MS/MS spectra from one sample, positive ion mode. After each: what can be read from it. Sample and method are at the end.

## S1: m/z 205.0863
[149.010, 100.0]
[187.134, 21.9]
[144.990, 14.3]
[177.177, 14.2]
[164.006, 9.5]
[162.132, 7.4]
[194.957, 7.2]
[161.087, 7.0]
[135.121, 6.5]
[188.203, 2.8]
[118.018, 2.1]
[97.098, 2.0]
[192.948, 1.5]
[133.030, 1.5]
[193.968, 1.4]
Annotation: Tentative composition C12H13O3+. A better scan would help confirm this. Much of the strong signal is not assigned to this ion. Eluted at 1119 s.

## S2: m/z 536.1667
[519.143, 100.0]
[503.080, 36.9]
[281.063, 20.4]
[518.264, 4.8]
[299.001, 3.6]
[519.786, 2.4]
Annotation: Likely siloxane background ion. A better scan would help confirm this. Estimated probability 0.93. Eluted at 1123 s.

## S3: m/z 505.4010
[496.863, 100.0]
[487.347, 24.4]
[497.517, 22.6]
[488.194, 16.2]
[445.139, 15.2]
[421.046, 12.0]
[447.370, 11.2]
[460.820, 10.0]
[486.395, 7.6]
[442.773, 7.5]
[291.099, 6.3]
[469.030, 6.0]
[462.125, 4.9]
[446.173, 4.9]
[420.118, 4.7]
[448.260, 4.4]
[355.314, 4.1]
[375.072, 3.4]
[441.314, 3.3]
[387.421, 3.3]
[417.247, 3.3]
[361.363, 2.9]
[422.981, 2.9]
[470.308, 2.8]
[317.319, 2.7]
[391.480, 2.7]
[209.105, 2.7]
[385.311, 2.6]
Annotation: Tentative composition C30H53N2O4+. A better scan would help confirm this. Much of the strong signal is not assigned to this ion. Eluted at 1150 s.

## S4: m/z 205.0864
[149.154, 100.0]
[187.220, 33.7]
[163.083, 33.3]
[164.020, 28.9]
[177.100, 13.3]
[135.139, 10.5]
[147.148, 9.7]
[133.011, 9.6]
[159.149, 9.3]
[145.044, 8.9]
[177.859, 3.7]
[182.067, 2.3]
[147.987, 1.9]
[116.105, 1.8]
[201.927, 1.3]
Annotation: Tentative composition C12H13O3+. A better scan would help confirm this. Much of the strong signal is not assigned to this ion. Eluted at 1131 s.

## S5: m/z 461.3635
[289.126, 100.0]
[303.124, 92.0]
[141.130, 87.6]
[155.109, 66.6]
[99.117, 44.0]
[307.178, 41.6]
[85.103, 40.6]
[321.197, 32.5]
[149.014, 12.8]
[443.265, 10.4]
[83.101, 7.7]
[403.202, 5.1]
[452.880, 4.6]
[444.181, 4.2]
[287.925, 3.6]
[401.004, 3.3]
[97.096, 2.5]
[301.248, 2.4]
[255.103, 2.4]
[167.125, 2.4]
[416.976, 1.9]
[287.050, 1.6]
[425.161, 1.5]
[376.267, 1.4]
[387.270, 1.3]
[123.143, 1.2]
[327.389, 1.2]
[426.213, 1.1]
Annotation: Tentative composition C29H49O4+. A better scan would help confirm this. Much of the strong signal is not assigned to this ion. Eluted at 1139 s.

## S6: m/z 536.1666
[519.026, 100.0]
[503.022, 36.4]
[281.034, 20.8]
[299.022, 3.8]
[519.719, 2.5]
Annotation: Likely siloxane background ion. A better scan would help confirm this. Estimated probability 0.93. Eluted at 1112 s.

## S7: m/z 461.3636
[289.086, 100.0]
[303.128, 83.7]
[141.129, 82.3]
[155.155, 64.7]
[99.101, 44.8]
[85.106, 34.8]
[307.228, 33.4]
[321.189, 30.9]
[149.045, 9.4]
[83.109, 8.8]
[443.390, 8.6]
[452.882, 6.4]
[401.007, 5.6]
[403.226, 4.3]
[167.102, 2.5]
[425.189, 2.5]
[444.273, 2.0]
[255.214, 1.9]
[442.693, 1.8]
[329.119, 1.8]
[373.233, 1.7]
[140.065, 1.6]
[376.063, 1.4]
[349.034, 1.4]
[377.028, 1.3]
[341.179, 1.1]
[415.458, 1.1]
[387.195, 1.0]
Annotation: Composition C29H49O4+; not identified further. A better scan would help confirm this. Much of the strong signal is not assigned to this ion. Eluted at 1153 s.

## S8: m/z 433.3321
[149.024, 100.0] (C8H5O3+)
[98.984, 51.3]
[210.951, 10.6]
[208.954, 9.7]
[104.992, 4.3]
[200.912, 3.8]
[214.256, 3.8]
[110.864, 3.5]
Annotation: Tentative composition C27H45O4+. Estimated probability 0.58. Eluted at 1107 s.
Candidates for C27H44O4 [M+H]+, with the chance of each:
  2-O-decyl 1-O-nonyl benzene-1,2-dicarboxylate, CCCCCCCCCCOC(=O)c1ccccc1C(=O)OCCCCCCCCC, p=16%
  something else, p=84%

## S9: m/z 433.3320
[149.024, 100.0] (C8H5O3+)
[98.984, 51.2]
[210.951, 10.4]
[208.952, 9.0]
[195.100, 4.1]
[202.173, 3.9]
[121.064, 3.8]
[227.945, 3.4]
[308.916, 3.4]
[229.070, 3.3]
[173.119, 3.3]
Annotation: Tentative composition C27H45O4+. Estimated probability 0.58. Eluted at 1144 s.
Candidates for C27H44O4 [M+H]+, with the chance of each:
  2-O-decyl 1-O-nonyl benzene-1,2-dicarboxylate, CCCCCCCCCCOC(=O)c1ccccc1C(=O)OCCCCCCCCC, p=16%
  something else, p=84%

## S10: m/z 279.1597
[149.024, 100.0] (C8H5O3+)
[279.157, 4.9] (C16H23O4+ precursor)
[140.853, 1.3]
[171.134, 1.3]
[160.159, 1.2]
Annotation: Ion C16H23O4+, likely [M+H]+ of C16H22O4; structure open. Class: Benzene and substituted derivatives. Estimated probability 0.86. Eluted at 1123 s.
Candidates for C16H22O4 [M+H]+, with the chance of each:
  Dibutyl phthalate, CCCCOC(=O)c1ccccc1C(=O)OCCCC, p=30%
  Diisobutyl phthalate, CC(C)COC(=O)c1ccccc1C(=O)OCC(C)C, p=5%
  Octyl hydrogen phthalate, CCCCCCCCOC(=O)c1ccccc1C(=O)O, p=5%
  something else, p=60%

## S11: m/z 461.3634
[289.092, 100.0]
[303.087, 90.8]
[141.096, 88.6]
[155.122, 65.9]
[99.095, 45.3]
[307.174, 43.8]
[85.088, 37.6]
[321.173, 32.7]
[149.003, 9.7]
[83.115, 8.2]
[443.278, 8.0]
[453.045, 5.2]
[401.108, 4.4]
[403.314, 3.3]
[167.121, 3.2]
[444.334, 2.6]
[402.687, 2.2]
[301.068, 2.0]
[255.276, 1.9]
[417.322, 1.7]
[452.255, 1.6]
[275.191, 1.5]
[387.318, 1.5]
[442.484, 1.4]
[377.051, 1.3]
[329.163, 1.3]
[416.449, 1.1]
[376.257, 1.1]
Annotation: Tentative composition C29H49O4+. A better scan would help confirm this. Much of the strong signal is not assigned to this ion. Eluted at 1127 s.

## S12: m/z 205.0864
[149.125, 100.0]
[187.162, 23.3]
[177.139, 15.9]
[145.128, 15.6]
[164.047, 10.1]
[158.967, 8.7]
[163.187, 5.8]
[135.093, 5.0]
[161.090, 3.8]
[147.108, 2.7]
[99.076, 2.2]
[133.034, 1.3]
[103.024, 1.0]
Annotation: Tentative composition C12H13O3+. A better scan would help confirm this. Much of the strong signal is not assigned to this ion. Eluted at 1140 s.

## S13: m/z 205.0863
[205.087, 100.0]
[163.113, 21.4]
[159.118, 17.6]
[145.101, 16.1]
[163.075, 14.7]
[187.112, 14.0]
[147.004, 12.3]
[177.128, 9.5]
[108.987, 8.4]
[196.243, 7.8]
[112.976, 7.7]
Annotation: Tentative composition C12H13O3+. A better scan would help confirm this. Eluted at 1102 s.

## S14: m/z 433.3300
[149.024, 100.0] (C8H5O3+)
[98.984, 40.3]
[210.950, 10.9]
[208.954, 8.3]
[423.266, 4.6]
[120.057, 3.9]
[164.923, 3.8]
[144.926, 3.7]
[378.740, 3.6]
[410.003, 3.5]
[197.085, 3.2]
[105.963, 2.9]
Annotation: Tentative composition C27H45O4+. Estimated probability 0.58. Eluted at 1128 s.
Candidates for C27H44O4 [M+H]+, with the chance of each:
  2-O-decyl 1-O-nonyl benzene-1,2-dicarboxylate, CCCCCCCCCCOC(=O)c1ccccc1C(=O)OCCCCCCCCC, p=16%
  something else, p=84%

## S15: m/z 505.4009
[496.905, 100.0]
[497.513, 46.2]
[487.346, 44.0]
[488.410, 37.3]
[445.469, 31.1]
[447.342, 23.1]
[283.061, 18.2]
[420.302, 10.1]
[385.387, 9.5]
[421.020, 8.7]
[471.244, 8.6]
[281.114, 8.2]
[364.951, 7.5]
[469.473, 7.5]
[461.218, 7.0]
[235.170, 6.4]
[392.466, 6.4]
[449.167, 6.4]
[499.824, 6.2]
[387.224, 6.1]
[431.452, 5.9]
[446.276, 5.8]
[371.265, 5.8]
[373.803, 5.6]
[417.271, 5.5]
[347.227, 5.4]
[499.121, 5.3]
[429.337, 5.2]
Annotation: Tentative composition C30H53N2O4+. A better scan would help confirm this. Much of the strong signal is not assigned to this ion. Eluted at 1125 s.

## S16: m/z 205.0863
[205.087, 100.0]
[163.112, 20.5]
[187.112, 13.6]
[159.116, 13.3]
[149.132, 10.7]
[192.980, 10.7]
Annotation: Tentative composition C12H13O3+. A better scan would help confirm this. Eluted at 1118 s.

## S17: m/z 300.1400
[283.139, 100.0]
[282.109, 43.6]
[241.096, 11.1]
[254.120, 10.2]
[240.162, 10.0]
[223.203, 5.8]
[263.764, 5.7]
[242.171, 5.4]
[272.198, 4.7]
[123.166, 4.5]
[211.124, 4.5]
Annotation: Candidate ion formulas, none certain: C18H22NOS+ 0.14. Eluted at 1109 s.

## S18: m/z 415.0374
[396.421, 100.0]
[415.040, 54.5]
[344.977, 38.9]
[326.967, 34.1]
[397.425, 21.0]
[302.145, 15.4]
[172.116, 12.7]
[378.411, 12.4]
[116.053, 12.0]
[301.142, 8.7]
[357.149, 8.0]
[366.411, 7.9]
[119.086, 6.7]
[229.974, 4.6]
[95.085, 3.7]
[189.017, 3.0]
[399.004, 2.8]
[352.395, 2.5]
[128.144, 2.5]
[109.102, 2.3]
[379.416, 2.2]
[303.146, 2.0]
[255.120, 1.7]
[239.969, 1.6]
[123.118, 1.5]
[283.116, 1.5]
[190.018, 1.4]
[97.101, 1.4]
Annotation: Likely inorganic or metal-containing ion. A better scan would help confirm this. Estimated probability 0.75. Eluted at 1119 s.

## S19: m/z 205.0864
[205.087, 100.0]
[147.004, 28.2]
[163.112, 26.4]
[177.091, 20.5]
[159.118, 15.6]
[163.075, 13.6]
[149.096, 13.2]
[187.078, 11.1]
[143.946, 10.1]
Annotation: Tentative composition C12H13O3+. A better scan would help confirm this. Eluted at 1140 s.

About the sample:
Instrument: LTQ Velos ETD
Method: LC-MS/MS lipidomics, positive mode
Run type: blank
Dataset: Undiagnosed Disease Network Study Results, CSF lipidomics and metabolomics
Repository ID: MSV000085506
